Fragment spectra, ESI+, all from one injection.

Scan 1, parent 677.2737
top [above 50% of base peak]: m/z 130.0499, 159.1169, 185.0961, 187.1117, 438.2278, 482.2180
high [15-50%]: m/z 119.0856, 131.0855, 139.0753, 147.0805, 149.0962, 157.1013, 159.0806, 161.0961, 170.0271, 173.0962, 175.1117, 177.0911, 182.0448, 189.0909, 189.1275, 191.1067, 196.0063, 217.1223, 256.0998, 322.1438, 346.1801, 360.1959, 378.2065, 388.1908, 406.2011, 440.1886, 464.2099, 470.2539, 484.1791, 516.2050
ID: Ion formula probably C33H45N2O11S+. Confidence 0.56. Eluted at 3.5 min.
Peaks:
516.2050: C27H34NO7S+
470.2539: C27H36NO6+
464.2099: C24H34NO6S+
440.1886: C25H30NO4S+
438.2278: C26H32NO5+
406.2011: C25H28NO4+
388.1908: C25H26NO3+
378.2065: C24H28NO3+
360.1959: C24H26NO2+
346.1801: C23H24NO2+
322.1438: C20H20NO3+
256.0998: C12H18NO3S+
217.1223: C14H17O2+
196.0063: C8H6NO3S+
191.1067: C12H15O2+
189.1275: C13H17O+
189.0909: C12H13O2+
187.1117: C13H15O+
185.0961: C13H13O+
182.0448: C8H8NO4+
177.0911: C11H13O2+
175.1117: C12H15O+
173.0962: C12H13O+
170.0271: C7H8NO2S+
161.0961: C11H13O+
159.1169: C12H15+
159.0806: C11H11O+
157.1013: C12H13+
149.0962: C10H13O+
147.0805: C10H11O+
139.0753: C8H11O2+
131.0855: C10H11+
130.0499: C5H8NO3+
119.0856: C9H11+

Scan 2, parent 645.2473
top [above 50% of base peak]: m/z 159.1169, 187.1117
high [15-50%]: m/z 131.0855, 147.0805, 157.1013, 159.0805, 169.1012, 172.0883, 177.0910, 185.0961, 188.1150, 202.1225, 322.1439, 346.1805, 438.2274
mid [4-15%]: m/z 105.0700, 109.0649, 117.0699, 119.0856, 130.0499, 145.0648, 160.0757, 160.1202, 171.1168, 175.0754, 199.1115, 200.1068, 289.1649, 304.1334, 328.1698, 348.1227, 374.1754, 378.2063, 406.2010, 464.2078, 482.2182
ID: By mass alone: 171.1168 C13H15+, 169.1012 C13H13+, 159.1169 C12H15+, 157.1013 C12H13+, 131.0855 C10H11+, 130.0499 C5H8NO3+, 119.0856 C9H11+, 117.0699 C9H9+, 109.0649 C7H9O+, 105.0700 C8H9+. Candidate ion formulas, none certain: C28H41N2O15+, score 0.10. Eluted at 3.5 min.

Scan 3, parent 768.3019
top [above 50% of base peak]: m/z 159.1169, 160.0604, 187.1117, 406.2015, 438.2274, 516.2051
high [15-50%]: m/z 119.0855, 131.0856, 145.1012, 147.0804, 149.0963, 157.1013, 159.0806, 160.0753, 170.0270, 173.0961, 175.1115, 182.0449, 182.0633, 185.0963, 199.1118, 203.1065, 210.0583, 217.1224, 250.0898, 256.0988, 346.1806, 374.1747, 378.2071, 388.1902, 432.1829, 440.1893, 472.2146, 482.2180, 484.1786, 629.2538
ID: By mass alone: 159.1169 C12H15+, 157.1013 C12H13+, 149.0963 C10H13O+, 145.1012 C11H13+, 131.0856 C10H11+, 119.0855 C9H11+. Eluted at 3.5 min.

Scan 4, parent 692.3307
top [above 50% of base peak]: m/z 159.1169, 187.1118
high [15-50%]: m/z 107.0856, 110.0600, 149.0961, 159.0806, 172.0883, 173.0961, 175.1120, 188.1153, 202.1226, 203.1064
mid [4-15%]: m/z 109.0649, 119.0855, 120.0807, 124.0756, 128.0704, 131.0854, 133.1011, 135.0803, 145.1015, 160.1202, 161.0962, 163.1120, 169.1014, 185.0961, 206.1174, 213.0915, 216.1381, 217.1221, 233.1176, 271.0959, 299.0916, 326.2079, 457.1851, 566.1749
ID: By mass alone: 169.1014 C13H13+, 163.1120 C11H15O+, 159.1169 C12H15+, 149.0961 C10H13O+, 145.1015 C11H13+, 133.1011 C10H13+, 131.0854 C10H11+, 120.0807 C8H10N+, 119.0855 C9H11+, 109.0649 C7H9O+, 107.0856 C8H11+. Candidate ion formulas, none certain: C35H50NO13+, score 0.08. Eluted at 3.5 min.

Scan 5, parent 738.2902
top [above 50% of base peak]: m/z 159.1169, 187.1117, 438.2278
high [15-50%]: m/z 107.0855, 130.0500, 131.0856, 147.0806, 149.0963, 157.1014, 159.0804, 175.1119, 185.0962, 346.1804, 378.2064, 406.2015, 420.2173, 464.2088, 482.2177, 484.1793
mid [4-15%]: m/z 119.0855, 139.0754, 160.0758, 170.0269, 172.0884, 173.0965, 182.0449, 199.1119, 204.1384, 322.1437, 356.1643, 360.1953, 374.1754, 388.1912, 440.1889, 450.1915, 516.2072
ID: By mass alone: 159.1169 C12H15+, 157.1014 C12H13+, 149.0963 C10H13O+, 131.0856 C10H11+, 130.0500 C5H8NO3+, 119.0855 C9H11+, 107.0855 C8H11+. Candidate ion formulas, none certain: C42H44NO11+, score 0.46. Eluted at 3.5 min.

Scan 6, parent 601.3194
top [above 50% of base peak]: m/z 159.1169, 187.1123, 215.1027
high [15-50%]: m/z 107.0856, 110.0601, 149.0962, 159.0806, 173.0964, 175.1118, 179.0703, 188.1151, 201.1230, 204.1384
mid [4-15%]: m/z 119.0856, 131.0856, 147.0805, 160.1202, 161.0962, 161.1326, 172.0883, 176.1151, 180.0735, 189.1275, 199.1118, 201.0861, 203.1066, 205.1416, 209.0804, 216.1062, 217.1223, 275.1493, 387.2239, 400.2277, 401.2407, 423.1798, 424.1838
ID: Likely formula C26H44N6O10 ([M+H]+, ion C26H45N6O10+). Likely class: Macrolactams. This scan alone may not settle the call. Confidence 0.81. Eluted at 3.6 min.
Peaks:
424.1838: C18H26N5O7+
217.1223: C14H17O2+
215.1027: C9H15N2O4+
209.0804: C11H13O4+
204.1384: C13H18NO+
203.1066: C13H15O2+
201.1230: C9H17N2O3+
201.0861: C8H13N2O4+
199.1118: C14H15O+
189.1275: C13H17O+
187.1123: C13H15O+
179.0703: C10H11O3+
175.1118: C12H15O+
173.0964: C12H13O+
161.1326: C12H17+
161.0962: C11H13O+
159.1169: C12H15+
159.0806: C11H11O+
149.0962: C10H13O+
147.0805: C10H11O+
131.0856: C10H11+
119.0856: C9H11+
110.0601: C6H8NO+
107.0856: C8H11+

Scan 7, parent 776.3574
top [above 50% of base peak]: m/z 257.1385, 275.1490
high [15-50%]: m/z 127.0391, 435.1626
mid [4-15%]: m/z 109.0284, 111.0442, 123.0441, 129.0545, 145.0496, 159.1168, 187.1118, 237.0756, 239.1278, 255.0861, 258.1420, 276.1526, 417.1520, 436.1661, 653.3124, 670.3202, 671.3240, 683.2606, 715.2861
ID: By mass alone: 159.1168 C12H15+, 127.0391 C6H7O3+, 123.0441 C7H7O2+, 111.0442 C6H7O2+. Eluted at 3.6 min.

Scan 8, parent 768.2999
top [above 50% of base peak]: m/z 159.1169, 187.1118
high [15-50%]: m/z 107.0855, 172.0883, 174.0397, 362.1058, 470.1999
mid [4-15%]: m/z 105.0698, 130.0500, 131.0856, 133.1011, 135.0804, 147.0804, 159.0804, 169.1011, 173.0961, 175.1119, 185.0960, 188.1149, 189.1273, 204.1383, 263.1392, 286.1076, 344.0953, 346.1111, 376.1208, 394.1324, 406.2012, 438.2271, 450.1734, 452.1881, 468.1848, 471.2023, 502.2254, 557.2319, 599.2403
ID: By mass alone: 169.1011 C13H13+, 159.1169 C12H15+, 133.1011 C10H13+, 131.0856 C10H11+, 130.0500 C5H8NO3+, 107.0855 C8H11+, 105.0698 C8H9+. Eluted at 3.6 min.

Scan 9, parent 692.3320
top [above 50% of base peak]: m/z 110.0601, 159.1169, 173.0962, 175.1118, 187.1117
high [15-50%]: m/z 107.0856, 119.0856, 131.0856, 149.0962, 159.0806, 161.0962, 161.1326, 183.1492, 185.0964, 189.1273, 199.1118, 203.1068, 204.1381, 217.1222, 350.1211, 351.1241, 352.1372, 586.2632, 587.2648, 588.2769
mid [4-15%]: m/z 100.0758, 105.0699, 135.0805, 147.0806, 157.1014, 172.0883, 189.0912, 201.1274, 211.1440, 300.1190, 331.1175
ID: By mass alone: 161.1326 C12H17+, 159.1169 C12H15+, 157.1014 C12H13+, 149.0962 C10H13O+, 135.0805 C9H11O+, 131.0856 C10H11+, 119.0856 C9H11+, 110.0601 C6H8NO+, 107.0856 C8H11+, 105.0699 C8H9+, 100.0758 C5H10NO+. Candidate ion formulas, none certain: C28H54NO18+, score 0.33. Eluted at 3.6 min.

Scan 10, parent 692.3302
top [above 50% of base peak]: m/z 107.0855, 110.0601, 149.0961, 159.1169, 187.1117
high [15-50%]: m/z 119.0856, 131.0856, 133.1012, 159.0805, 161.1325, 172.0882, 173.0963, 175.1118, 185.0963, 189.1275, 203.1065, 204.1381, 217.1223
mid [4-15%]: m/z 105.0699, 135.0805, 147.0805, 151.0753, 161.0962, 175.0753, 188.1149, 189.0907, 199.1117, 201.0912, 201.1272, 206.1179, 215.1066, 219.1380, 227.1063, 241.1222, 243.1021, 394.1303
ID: By mass alone: 161.1325 C12H17+, 159.1169 C12H15+, 149.0961 C10H13O+, 135.0805 C9H11O+, 133.1012 C10H13+, 131.0856 C10H11+, 119.0856 C9H11+, 110.0601 C6H8NO+, 107.0855 C8H11+, 105.0699 C8H9+. Candidate ion formulas, none certain: C35H50NO13+, score 0.13. Eluted at 3.7 min.

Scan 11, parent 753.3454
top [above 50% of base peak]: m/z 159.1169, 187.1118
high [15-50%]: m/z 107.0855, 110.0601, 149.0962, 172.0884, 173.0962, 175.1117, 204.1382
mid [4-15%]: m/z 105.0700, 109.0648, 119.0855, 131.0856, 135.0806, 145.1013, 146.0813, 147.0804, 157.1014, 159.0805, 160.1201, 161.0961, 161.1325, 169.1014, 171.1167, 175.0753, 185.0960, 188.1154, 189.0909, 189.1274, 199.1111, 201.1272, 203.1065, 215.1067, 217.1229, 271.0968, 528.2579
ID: By mass alone: 171.1167 C13H15+, 169.1014 C13H13+, 161.1325 C12H17+, 159.1169 C12H15+, 157.1014 C12H13+, 149.0962 C10H13O+, 146.0813 C6H12NO3+, 145.1013 C11H13+, 131.0856 C10H11+, 119.0855 C9H11+, 110.0601 C6H8NO+, 107.0855 C8H11+, 105.0700 C8H9+. Eluted at 3.8 min.

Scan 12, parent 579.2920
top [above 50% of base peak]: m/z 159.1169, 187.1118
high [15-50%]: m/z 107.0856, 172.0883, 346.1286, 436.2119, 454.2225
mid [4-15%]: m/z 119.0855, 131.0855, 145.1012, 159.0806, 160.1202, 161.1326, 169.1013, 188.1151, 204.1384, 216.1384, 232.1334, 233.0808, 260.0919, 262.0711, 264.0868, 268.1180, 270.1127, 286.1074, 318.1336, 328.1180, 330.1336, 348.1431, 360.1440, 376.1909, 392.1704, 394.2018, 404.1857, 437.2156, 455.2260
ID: Ion formula probably C29H43N2O10+. Confidence 0.90. Eluted at 3.9 min.
Peaks:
454.2225: C26H32NO6+
436.2119: C26H30NO5+
392.1704: C20H26NO7+
360.1440: C19H22NO6+
348.1431: C18H22NO6+
346.1286: C18H20NO6+
330.1336: C18H20NO5+
328.1180: C18H18NO5+
318.1336: C17H20NO5+
286.1074: C16H16NO4+
270.1127: C16H16NO3+
268.1180: C13H18NO5+
264.0868: C13H14NO5+
262.0711: C13H12NO5+
260.0919: C14H14NO4+
233.0808: C13H13O4+
232.1334: C14H18NO2+
216.1384: C14H18NO+
204.1384: C13H18NO+
187.1118: C13H15O+
172.0883: C12H12O+•
169.1013: C13H13+
161.1326: C12H17+
159.1169: C12H15+
159.0806: C11H11O+
145.1012: C11H13+
131.0855: C10H11+
119.0855: C9H11+
107.0856: C8H11+

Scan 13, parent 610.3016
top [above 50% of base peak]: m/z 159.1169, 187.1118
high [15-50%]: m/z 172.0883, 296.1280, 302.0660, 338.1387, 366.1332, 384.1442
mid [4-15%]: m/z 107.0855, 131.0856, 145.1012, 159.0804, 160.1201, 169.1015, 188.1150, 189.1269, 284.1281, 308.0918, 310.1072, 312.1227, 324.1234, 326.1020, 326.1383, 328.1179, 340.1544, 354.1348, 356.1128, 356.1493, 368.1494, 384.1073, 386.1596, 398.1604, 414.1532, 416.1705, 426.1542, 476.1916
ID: By mass alone: 169.1015 C13H13+, 159.1169 C12H15+, 145.1012 C11H13+, 131.0856 C10H11+, 107.0855 C8H11+. Candidate ion formulas, none certain: C34H44NO9+, score 0.34. Eluted at 3.9 min.

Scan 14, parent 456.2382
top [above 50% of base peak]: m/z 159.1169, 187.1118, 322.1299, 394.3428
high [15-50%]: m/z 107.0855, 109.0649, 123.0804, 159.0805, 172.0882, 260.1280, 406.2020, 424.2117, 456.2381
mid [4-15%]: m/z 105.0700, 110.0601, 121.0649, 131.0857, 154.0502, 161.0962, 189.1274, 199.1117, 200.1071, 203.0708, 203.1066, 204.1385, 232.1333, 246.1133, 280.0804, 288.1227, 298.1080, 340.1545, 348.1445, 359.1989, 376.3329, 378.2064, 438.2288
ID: Ion formula probably C26H34NO6+. Confidence 0.81. Eluted at 3.9 min.
Peaks:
456.2381: C26H34NO6+ (precursor)
438.2288: C26H32NO5+
424.2117: C25H30NO5+
406.2020: C25H28NO4+
378.2064: C24H28NO3+
359.1989: C25H27O2+
348.1445: C18H22NO6+
340.1545: C20H22NO4+
322.1299: C16H20NO6+
298.1080: C17H16NO4+
288.1227: C16H18NO4+
280.0804: C13H14NO6+
260.1280: C15H18NO3+
246.1133: C14H16NO3+
232.1333: C14H18NO2+
204.1385: C13H18NO+
203.1066: C13H15O2+
203.0708: C12H11O3+
200.1071: C13H14NO+
199.1117: C14H15O+
189.1274: C13H17O+
187.1118: C13H15O+
172.0882: C12H12O+•
161.0962: C11H13O+
159.1169: C12H15+
159.0805: C11H11O+
154.0502: C7H8NO3+
131.0857: C10H11+
123.0804: C8H11O+
121.0649: C8H9O+
110.0601: C6H8NO+
109.0649: C7H9O+
107.0855: C8H11+
105.0700: C8H9+

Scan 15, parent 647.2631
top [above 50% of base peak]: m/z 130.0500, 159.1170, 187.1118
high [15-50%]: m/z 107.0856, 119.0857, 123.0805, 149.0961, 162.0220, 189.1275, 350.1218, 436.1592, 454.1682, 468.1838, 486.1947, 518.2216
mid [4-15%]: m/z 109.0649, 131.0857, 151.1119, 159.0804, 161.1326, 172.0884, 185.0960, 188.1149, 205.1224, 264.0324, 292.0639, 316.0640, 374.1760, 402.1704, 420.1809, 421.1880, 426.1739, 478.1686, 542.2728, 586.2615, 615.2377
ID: Precursor loses C5H7NO3 to 518.2216. By mass alone: 161.1326 C12H17+, 159.1170 C12H15+, 151.1119 C10H15O+, 149.0961 C10H13O+, 131.0857 C10H11+, 130.0500 C5H8NO3+, 123.0805 C8H11O+, 119.0857 C9H11+, 109.0649 C7H9O+, 107.0856 C8H11+. Candidate ion formulas, none certain: C32H43N2O10S+, score 0.12. Eluted at 3.9 min.

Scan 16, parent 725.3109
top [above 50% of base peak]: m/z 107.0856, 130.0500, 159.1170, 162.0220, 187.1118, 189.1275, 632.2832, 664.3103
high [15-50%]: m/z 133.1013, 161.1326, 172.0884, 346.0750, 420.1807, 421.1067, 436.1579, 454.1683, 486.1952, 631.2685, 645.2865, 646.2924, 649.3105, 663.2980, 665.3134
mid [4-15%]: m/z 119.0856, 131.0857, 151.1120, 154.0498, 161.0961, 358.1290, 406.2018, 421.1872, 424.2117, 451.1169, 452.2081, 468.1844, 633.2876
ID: By mass alone: 161.1326 C12H17+, 159.1170 C12H15+, 151.1120 C10H15O+, 133.1013 C10H13+, 131.0857 C10H11+, 130.0500 C5H8NO3+, 119.0856 C9H11+, 107.0856 C8H11+. Eluted at 3.9 min.

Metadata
Organism or sample type: Streptomyces sp.
Acquired on: Q Exactive
Time: 14 days
Extract: methanol
Material: culture extract
Medium: ISP-2 agar
Method: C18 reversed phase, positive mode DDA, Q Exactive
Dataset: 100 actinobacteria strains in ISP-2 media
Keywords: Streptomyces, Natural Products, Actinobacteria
